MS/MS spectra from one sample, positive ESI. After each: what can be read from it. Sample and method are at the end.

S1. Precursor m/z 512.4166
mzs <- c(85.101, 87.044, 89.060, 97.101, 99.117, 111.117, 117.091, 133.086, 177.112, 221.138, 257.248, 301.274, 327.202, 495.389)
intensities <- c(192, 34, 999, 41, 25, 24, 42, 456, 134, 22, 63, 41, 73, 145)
annotation <- c("C6H13+", NA, "C4H9O2+", "C7H13+", NA, NA, "C6H13O2+", NA, "C8H17O4+", NA, "C16H33O2+", NA, "C14H31O8+", "C26H55O8+ (NH3 lost)")
What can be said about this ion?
Likely Dodecylheptaglycol, CCCCCCCCCCCCOCCOCCOCCOCCOCCOCCOCCO or a close isomer (C26H54O8, [M+NH4]+). Class: Organooxygen compounds. (p = 0.70). Eluted at 395 s.
Chance of each structure for C26H54O8 [M+NH4]+: Dodecylheptaglycol, CCCCCCCCCCCCOCCOCCOCCOCCOCCOCCOCCO 0.70; other 0.30

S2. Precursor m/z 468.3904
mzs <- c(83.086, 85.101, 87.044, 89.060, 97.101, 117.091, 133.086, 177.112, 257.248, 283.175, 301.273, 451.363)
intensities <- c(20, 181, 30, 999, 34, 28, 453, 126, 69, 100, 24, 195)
annotation <- c(NA, "C6H13+", NA, NA, NA, NA, NA, NA, "C16H33O2+", "C12H27O7+", NA, "C24H51O7+ (NH3 lost)")
Identity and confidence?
Likely formula C24H50O7 ([M+NH4]+, ion C24H54NO7+). Class: Organooxygen compounds. (p = 0.82). Eluted at 396 s.
Chance of each structure for C24H50O7 [M+NH4]+: Hexaethylene glycol monododecyl ether, CCCCCCCCCCCCOCCOCCOCCOCCOCCOCCO 0.38; CCCCCCCCCCC(C)OCCOCCOCCOCCOCCOCCO (in silico) 0.05; other 0.57

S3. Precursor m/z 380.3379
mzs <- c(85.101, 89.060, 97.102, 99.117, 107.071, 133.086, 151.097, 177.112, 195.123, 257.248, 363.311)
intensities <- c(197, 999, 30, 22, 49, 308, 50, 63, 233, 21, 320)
annotation <- c("C6H13+", NA, NA, NA, "C4H11O3+", NA, "C6H15O4+", NA, "C8H19O5+", NA, "C20H43O5+ (NH3 lost)")
Identity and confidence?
Likely 3,6,9,12-Tetraoxatetracosan-1-ol, CCCCCCCCCCCCOCCOCCOCCOCCO or a close isomer (C20H42O5, [M+NH4]+). Class: Organooxygen compounds. (p = 0.83). Eluted at 397 s.
Chance of each structure for C20H42O5 [M+NH4]+: 3,6,9,12-Tetraoxatetracosan-1-ol, CCCCCCCCCCCCOCCOCCOCCOCCO 0.83; 2-[2-[2-[2-(3-methylundecoxy)ethoxy]ethoxy]ethoxy]ethanol, CCCCCCCCC(C)CCOCCOCCOCCOCCO 0.06; other 0.11

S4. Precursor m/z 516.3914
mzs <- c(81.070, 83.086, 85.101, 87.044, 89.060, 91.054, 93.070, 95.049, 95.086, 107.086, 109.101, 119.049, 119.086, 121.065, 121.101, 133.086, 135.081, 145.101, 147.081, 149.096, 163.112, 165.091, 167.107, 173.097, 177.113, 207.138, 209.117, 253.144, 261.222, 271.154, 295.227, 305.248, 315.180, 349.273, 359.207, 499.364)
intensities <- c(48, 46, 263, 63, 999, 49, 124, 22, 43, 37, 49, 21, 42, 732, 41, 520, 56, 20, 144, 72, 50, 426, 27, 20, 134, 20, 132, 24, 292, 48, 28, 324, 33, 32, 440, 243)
annotation <- c("C6H9+", "C6H11+", "C6H13+", "C4H7O2+", NA, "C7H7+", "C7H9+", NA, "C7H11+", NA, "C8H13+", NA, "C9H11+", "C8H9O+", NA, NA, NA, NA, "C10H11O+", NA, "C11H15O+", "C10H13O2+", NA, NA, NA, NA, "C12H17O3+", NA, "C18H29O+", "C14H23O5+", NA, NA, NA, NA, "C18H31O7+", "C28H51O7+ (NH3 lost)")
Annotation?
Tentatively CCCCCCCCCCc1ccc(OCCOCCOCCOCCOCCOCCO)cc1 or a related isomer (C28H50O7, [M+NH4]+). (p = 0.52). Eluted at 398 s.
Chance of each structure for C28H50O7 [M+NH4]+: CCCCCCCCCCc1ccc(OCCOCCOCCOCCOCCOCCO)cc1 0.30; CCCCCCCC(C)(C)c1ccc(OCCOCCOCCOCCOCCOCCO)cc1 (in silico) 0.03; other 0.67

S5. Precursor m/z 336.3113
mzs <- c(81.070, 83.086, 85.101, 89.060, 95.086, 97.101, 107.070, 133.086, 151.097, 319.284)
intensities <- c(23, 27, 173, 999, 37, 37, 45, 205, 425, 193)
annotation <- c(NA, NA, "C6H13+", NA, NA, NA, "C4H11O3+", NA, "C6H15O4+", "C18H39O4+ (NH3 lost)")
What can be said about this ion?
Likely Triethylene Glycol Monododecyl Ether, CCCCCCCCCCCCOCCOCCOCCO or a close isomer (C18H38O4, [M+NH4]+). Class: Organooxygen compounds. (p = 0.72). Eluted at 399 s.
Chance of each structure for C18H38O4 [M+NH4]+: Triethylene Glycol Monododecyl Ether, CCCCCCCCCCCCOCCOCCOCCO 0.72; 2-[2-[2-(10-methylundecoxy)ethoxy]ethoxy]ethanol, CC(C)CCCCCCCCCOCCOCCOCCO 0.06; 2-[2-[2-(3-methylundecoxy)ethoxy]ethoxy]ethanol, CCCCCCCCC(C)CCOCCOCCOCCO 0.05; 2-[2-[2-(9-methylundecoxy)ethoxy]ethoxy]ethanol, CCC(C)CCCCCCCCOCCOCCOCCO 0.04; 2-[2-[2-(5-methylundecoxy)ethoxy]ethoxy]ethanol, CCCCCCC(C)CCCCOCCOCCOCCO 0.03; other 0.10

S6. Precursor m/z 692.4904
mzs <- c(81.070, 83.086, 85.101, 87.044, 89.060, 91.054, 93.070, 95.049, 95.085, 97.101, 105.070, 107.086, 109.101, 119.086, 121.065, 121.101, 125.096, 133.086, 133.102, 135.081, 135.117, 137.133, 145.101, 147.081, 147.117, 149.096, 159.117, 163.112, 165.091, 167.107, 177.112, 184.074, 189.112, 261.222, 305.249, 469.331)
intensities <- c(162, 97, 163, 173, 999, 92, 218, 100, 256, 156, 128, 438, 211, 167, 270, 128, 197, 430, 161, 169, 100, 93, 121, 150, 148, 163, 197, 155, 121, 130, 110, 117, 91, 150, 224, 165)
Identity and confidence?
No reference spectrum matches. No confident formula. Fragments with one fitting formula: 165.091 C10H13O2+, 163.112 C11H15O+, 159.117 C12H15+, 147.117 C11H15+, 145.101 C11H13+, 137.133 C10H17+, 135.117 C10H15+, 121.065 C8H9O+, 119.086 C9H11+, 109.101 C8H13+, 107.086 C8H11+, 105.070 C8H9+, 97.101 C7H13+, 95.085 C7H11+, 95.049 C6H7O+, 93.070 C7H9+, 91.054 C7H7+, 89.060 C4H9O2+, 87.044 C4H7O2+, 85.101 C6H13+, 83.086 C6H11+, 81.070 C6H9+. Often a marker: 89.060 (polyethylene glycol unit); isomers are possible. Eluted at 400 s.

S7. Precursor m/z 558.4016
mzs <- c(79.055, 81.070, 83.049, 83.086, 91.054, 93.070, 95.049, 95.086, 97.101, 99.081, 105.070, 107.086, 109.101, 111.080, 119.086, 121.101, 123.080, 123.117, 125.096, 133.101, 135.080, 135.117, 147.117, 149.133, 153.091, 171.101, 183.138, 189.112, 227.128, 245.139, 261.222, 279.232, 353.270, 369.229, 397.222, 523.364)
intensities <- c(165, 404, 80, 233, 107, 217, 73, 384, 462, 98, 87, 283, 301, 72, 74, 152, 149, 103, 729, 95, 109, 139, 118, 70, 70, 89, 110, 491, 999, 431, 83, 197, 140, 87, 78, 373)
annotation <- c("C6H7+", "C6H9+", "C5H7O+", "C6H11+", "C7H7+", "C7H9+", "C6H7O+", "C7H11+", "C7H13+", "C6H11O+", "C8H9+", "C8H11+", "C8H13+", "C7H11O+", "C9H11+", NA, NA, "C9H15+", NA, NA, NA, "C10H15+", "C11H15+", "C11H17+", "C9H13O2+", "C9H15O3+", "C11H19O2+", "C9H17O4+", "C12H19O4+", "C12H21O5+", "C18H29O+", "C18H31O2+", NA, "C20H33O6+", NA, "C30H51O7+ (H2O + NH3 lost)")
Best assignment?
Best ion formula, uncertain: C30H56NO8+. Eluted at 404 s.

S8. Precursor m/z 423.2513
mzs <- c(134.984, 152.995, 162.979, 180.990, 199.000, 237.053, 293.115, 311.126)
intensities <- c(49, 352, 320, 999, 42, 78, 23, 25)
annotation <- c("C3H4O4P+", "C3H6O5P+", "C4H4O5P+", "C4H6O6P+", "C4H8O7P+", "C8H14O6P+", NA, NA)
Which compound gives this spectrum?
[M+H]+ of C20H39O7P; best candidate, uncertain: dibutyl 2-dibutoxyphosphorylbutanedioate, CCCCOC(=O)CC(C(=O)OCCCC)P(=O)(OCCCC)OCCCC. Class: Organic phosphonic acids and derivatives. (p = 0.64). Eluted at 404 s.
Chance of each structure for C20H39O7P [M+H]+: dibutyl 2-dibutoxyphosphorylbutanedioate, CCCCOC(=O)CC(C(=O)OCCCC)P(=O)(OCCCC)OCCCC 0.64; other 0.36

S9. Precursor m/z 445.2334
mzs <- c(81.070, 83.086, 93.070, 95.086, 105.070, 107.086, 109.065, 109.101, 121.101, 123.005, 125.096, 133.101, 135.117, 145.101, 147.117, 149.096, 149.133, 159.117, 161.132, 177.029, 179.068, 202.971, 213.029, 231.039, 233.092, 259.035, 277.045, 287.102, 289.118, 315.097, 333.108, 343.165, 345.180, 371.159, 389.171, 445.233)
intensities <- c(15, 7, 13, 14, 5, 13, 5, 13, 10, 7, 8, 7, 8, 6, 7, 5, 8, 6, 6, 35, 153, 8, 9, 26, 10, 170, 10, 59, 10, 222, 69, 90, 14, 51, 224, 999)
annotation <- c("C6H9+", NA, "C7H9+", "C7H11+", NA, "C8H11+", NA, "C8H13+", NA, NA, NA, NA, NA, NA, NA, NA, NA, NA, NA, "C4H11NaO4P+", "C8H12NaO3+", NA, "C7H11NaO4P+", "C7H13NaO5P+", "C8H19NaO4P+", "C8H13NaO6P+", "C8H15NaO7P+", "C11H21NaO5P+", "C11H23NaO5P+", "C12H21NaO6P+", "C12H23NaO7P+", "C15H29NaO5P+", "C15H31NaO5P+", "C16H29NaO6P+ (C4H10O lost)", "C16H31NaO7P+ (C4H8 lost)", "C20H39NaO7P+ (precursor)")
Best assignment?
[M+Na]+ of C20H39O7P; best candidate, uncertain: dibutyl 2-dibutoxyphosphorylbutanedioate, CCCCOC(=O)CC(C(=O)OCCCC)P(=O)(OCCCC)OCCCC. Class: Organic phosphonic acids and derivatives. (p = 0.54). Eluted at 405 s.
Chance of each structure for C20H39O7P [M+Na]+: dibutyl 2-dibutoxyphosphorylbutanedioate, CCCCOC(=O)CC(C(=O)OCCCC)P(=O)(OCCCC)OCCCC 0.54; CC(C)COC(=O)CC(C(=O)OCC(C)C)P(=O)(OCC(C)C)OCC(C)C (in silico) 0.06; other 0.40

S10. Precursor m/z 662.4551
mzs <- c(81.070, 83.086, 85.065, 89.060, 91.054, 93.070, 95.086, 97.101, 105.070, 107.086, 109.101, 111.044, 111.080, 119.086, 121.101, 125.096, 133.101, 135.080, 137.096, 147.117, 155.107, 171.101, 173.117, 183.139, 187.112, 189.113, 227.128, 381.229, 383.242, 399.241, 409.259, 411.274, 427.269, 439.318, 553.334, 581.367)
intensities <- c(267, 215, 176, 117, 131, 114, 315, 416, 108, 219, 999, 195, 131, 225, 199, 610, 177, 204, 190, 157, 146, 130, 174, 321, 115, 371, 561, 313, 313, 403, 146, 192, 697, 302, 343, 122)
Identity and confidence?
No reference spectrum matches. No confident formula. Fragments with one fitting formula: 173.117 C9H17O3+, 155.107 C9H15O2+, 147.117 C11H15+, 137.096 C9H13O+, 119.086 C9H11+, 111.080 C7H11O+, 111.044 C6H7O2+, 109.101 C8H13+, 107.086 C8H11+, 105.070 C8H9+, 97.101 C7H13+, 95.086 C7H11+, 93.070 C7H9+, 91.054 C7H7+, 89.060 C4H9O2+, 85.065 C5H9O+, 83.086 C6H11+, 81.070 C6H9+. Eluted at 406 s.

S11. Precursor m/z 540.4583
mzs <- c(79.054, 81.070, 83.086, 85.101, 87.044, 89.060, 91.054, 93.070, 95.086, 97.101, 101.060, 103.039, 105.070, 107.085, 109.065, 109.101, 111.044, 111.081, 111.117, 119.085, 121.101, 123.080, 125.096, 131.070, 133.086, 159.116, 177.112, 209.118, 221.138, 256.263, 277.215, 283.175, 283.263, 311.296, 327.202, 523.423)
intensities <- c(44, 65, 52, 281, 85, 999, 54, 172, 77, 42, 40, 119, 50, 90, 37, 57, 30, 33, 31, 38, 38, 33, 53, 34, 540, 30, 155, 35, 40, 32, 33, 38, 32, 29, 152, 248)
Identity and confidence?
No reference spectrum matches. No confident formula. Fragments with one fitting formula: 109.101 C8H13+, 107.085 C8H11+, 105.070 C8H9+, 103.039 C4H7O3+, 95.086 C7H11+, 93.070 C7H9+, 91.054 C7H7+, 89.060 C4H9O2+, 87.044 C4H7O2+, 85.101 C6H13+, 83.086 C6H11+, 81.070 C6H9+. Often a marker: 89.060 (polyethylene glycol unit); isomers are possible. Eluted at 407 s.

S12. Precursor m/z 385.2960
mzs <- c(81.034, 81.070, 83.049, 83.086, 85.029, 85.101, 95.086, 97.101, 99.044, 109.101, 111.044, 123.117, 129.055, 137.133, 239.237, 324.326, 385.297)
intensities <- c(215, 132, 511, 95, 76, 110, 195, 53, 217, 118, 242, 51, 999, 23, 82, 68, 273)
annotation <- c("C5H5O+", "C6H9+", "C5H7O+", "C6H11+", "C4H5O2+", "C6H13+", "C7H11+", "C7H13+", "C5H7O2+", "C8H13+", "C6H7O2+", "C9H15+", "C6H9O3+", NA, "C16H31O+", NA, "C22H41O5+ (precursor)")
Best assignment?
Tentatively Span 40, CCCCCCCCCCCCCCCC(=O)OCC(O)C1OCC(O)C1O or a related isomer (C22H42O6, [M+H-H2O]+). (p = 0.55). Eluted at 408 s.
Chance of each structure: Span 40, CCCCCCCCCCCCCCCC(=O)OCC(O)C1OCC(O)C1O as [M+H-H2O]+ 0.55; CCCCCCCCCCCCCCCC(=O)OC1COC2C(O)COC12 as [M+H]+ 0.22; 2,3,4,5,6-pentahydroxyhexyl hexadecanoate, CCCCCCCCCCCCCCCC(=O)OCC(O)C(O)C(O)C(O)CO as [M+H-2H2O]+ 0.04; other 0.19

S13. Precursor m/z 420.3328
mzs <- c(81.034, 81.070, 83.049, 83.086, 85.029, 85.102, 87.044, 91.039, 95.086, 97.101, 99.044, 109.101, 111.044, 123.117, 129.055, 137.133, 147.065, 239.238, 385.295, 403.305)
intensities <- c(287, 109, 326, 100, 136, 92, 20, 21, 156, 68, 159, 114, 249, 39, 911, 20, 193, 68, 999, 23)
annotation <- c("C5H5O+", "C6H9+", "C5H7O+", "C6H11+", "C4H5O2+", "C6H13+", NA, NA, "C7H11+", "C7H13+", "C5H7O2+", "C8H13+", "C6H7O2+", NA, "C6H9O3+", NA, "C6H11O4+", "C16H31O+", "C22H41O5+ (H2O + NH3 lost)", NA)
Which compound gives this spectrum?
Tentatively Span 40, CCCCCCCCCCCCCCCC(=O)OCC(O)C1OCC(O)C1O or a related isomer (C22H42O6, [M+NH4]+). Class: Fatty Acyls. (p = 0.52). Eluted at 408 s.
Chance of each structure for C22H42O6 [M+NH4]+: Span 40, CCCCCCCCCCCCCCCC(=O)OCC(O)C1OCC(O)C1O 0.52; CCCCCCCCCCCCCCCC(=O)OC(CO)C1OCC(O)C1O 0.06; (3,4,5-trihydroxyoxan-2-yl)methyl hexadecanoate, CCCCCCCCCCCCCCCC(=O)OCC1OCC(O)C(O)C1O 0.04; other 0.38

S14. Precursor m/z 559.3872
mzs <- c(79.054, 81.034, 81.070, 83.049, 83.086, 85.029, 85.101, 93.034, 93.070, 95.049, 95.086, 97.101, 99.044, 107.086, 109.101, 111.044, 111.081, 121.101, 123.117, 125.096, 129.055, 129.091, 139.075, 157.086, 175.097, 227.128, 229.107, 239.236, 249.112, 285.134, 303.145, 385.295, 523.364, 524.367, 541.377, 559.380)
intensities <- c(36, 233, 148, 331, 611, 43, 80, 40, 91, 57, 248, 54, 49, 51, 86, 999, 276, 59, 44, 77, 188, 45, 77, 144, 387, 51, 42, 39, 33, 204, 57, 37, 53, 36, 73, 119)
annotation <- c(NA, "C5H5O+", "C6H9+", "C5H7O+", "C6H11+", "C4H5O2+", "C6H13+", NA, "C7H9+", "C6H7O+", "C7H11+", "C7H13+", "C5H7O2+", "C8H11+", "C8H13+", "C6H7O2+", "C7H11O+", NA, "C9H15+", NA, "C6H9O3+", "C7H13O2+", "C8H11O2+", "C8H13O3+", "C8H15O4+", "C12H19O4+", "C11H17O5+", NA, NA, "C14H21O6+", "C14H23O7+", NA, "C30H51O7+ (2 H2O lost)", NA, NA, "C30H55O9+ (precursor)")
Identity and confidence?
Likely formula C30H54O9 ([M+H]+, ion C30H55O9+). (p = 0.79). Eluted at 409 s.

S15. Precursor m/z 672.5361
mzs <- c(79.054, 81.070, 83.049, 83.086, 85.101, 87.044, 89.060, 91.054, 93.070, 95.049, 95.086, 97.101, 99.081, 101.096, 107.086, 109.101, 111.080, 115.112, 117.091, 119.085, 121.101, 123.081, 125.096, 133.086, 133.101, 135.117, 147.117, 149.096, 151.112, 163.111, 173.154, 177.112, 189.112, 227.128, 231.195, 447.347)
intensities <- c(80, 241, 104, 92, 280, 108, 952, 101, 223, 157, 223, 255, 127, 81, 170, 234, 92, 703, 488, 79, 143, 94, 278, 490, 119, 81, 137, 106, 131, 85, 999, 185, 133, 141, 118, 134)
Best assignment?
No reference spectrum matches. No confident formula. Fragments with one fitting formula: 173.154 C10H21O2+, 151.112 C10H15O+, 147.117 C11H15+, 135.117 C10H15+, 119.085 C9H11+, 117.091 C6H13O2+, 115.112 C7H15O+, 111.080 C7H11O+, 109.101 C8H13+, 107.086 C8H11+, 101.096 C6H13O+, 99.081 C6H11O+, 97.101 C7H13+, 95.086 C7H11+, 95.049 C6H7O+, 93.070 C7H9+, 91.054 C7H7+, 89.060 C4H9O2+, 87.044 C4H7O2+, 85.101 C6H13+, 83.086 C6H11+, 83.049 C5H7O+, 81.070 C6H9+, 79.054 C6H7+. Often a marker: 89.060 (polyethylene glycol unit); isomers are possible. Eluted at 409 s.

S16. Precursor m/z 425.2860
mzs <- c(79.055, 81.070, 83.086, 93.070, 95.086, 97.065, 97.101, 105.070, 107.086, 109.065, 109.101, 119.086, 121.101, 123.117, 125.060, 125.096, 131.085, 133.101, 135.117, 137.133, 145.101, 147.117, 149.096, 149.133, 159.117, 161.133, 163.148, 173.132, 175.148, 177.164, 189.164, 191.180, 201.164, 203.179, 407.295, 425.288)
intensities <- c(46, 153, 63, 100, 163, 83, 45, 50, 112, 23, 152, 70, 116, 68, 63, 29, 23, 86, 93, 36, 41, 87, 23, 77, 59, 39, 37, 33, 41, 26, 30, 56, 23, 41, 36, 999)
annotation <- c("C6H7+", "C6H9+", "C6H11+", "C7H9+", "C7H11+", "C6H9O+", "C7H13+", "C8H9+", "C8H11+", "C7H9O+", "C8H13+", "C9H11+", NA, "C9H15+", "C7H9O2+", NA, "C10H11+", NA, "C10H15+", "C10H17+", "C11H13+", "C11H15+", NA, "C11H17+", "C12H15+", "C12H17+", "C12H19+", "C13H17+", "C13H19+", "C13H21+", "C14H21+", "C14H23+", "C15H21+", "C15H23+", NA, "C22H42NaO6+ (precursor)")
Annotation?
Likely formula C22H42O6 ([M+Na]+, ion C22H42NaO6+). This ion alone may not settle the call. (p = 0.82). Eluted at 410 s.

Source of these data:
Source given for the study: Homo sapiens
Acquired on: Q Exactive
Extract: ethanol
Setting: house
Material: surface swab
Data set: Homechem LCMS data
